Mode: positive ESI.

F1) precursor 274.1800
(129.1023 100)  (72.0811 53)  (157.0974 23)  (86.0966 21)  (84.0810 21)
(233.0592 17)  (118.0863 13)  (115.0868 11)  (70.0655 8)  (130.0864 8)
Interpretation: Ion formula probably C17H24NO2+. This scan alone may not settle the call. Much of the strong signal is not assigned to this ion. It comes off at 56 s.

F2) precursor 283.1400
(84.0809 100)[C5H10N+]  (237.1359 98)[C11H17N4O2+ loss of CH2O2]  (283.1383 78)[precursor]  (165.1138 70)[C8H13N4+]  (70.0655 50)[C4H8N+]
(167.0566 46)[C6H7N4O2+]  (86.0966 40)[C5H12N+]  (141.0658 28)[C6H9N2O2+]  (166.0979 25)[C8H12N3O+]  (116.0707 24)[C5H10NO2+]
Interpretation: Ion C12H19N4O4+, likely [M+H]+ of C12H18N4O4; structure open. It comes off at 56 s.

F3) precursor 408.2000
(229.1187 100)[C10H17N2O4+]  (212.0918 84)[C10H14NO4+]  (86.0966 70)[C5H12N+]  (84.0809 63)[C5H10N+]  (166.0864 56)[C9H12NO2+]
(167.0702 51)[C9H11O3+]  (288.1551 51)[C12H22N3O5+]  (187.1078 38)[C8H15N2O3+]  (120.0808 36)[C8H10N+]  (246.1449 34)[C10H20N3O4+]
Interpretation: Ion C16H30N3O9+, likely [M+H]+ of C16H29N3O9; structure open. It comes off at 58 s.

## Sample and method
Organism: Homo sapiens
Instrument: Q Exactive
Study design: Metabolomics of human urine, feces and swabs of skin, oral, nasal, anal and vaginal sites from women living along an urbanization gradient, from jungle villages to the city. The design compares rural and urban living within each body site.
Extract: ethanol-water (9:1)
Method: C18 positive ESI, Q Exactive
Material: feces
Clinical group: healthy
Dataset: Amerindians UrbanizationGradient
